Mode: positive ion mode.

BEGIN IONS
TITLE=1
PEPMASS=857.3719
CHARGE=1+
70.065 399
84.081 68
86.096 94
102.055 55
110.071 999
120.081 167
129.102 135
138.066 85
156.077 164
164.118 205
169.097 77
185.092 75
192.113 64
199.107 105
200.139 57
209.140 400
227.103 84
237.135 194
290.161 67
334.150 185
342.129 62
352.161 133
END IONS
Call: Low-mass fragments fit 169.097 C8H13N2O2+, 164.118 C9H14N3+, 138.066 C6H8N3O+, 120.081 C8H10N+, 110.071 C5H8N3+, 102.055 C4H8NO2+, 86.096 C5H12N+, 84.081 C5H10N+, 70.065 C4H8N+. Retention time: 143 s.

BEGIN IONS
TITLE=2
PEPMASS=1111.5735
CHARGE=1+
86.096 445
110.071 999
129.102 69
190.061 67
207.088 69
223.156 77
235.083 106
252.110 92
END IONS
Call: Low-mass fragments fit 110.071 C5H8N3+, 86.096 C5H12N+. Retention time: 154 s.

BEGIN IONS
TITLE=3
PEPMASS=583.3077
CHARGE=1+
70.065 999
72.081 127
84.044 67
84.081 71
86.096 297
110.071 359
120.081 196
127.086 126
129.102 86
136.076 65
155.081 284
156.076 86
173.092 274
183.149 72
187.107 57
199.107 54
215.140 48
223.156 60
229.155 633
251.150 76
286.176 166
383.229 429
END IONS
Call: Best ion formula, uncertain: C26H43N6O9+. Another ion of the same compound would help confirm this. Retention time: 139 s.
Fragment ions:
m/z 70.065 C4H8N+
m/z 72.081 C4H10N+
m/z 84.044 C4H6NO+
m/z 84.081 C5H10N+
m/z 86.096 C5H12N+
m/z 110.071 C5H8N3+
m/z 120.081 C8H10N+
m/z 127.086 C6H11N2O+
m/z 136.076 C8H10NO+
m/z 155.081 C7H11N2O2+
m/z 156.076 C6H10N3O2+
m/z 173.092 C7H13N2O3+
m/z 183.149 C10H19N2O+
m/z 187.107 C8H15N2O3+
m/z 199.107 C9H15N2O3+
m/z 215.140 C10H19N2O3+
m/z 223.156 C11H19N4O+
m/z 229.155 C11H21N2O3+
m/z 286.176 C13H24N3O4+

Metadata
Species: Mus musculus
Mass spectrometer: Q Exactive
Preparation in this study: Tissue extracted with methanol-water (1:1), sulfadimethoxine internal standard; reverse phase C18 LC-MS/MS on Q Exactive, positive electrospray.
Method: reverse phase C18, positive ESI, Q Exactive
Material: ileum
Extract: methanol-water (1:1)
Data set: ABX 3D Mouse Plates 1-16
Tags: 3DMouse
MassIVE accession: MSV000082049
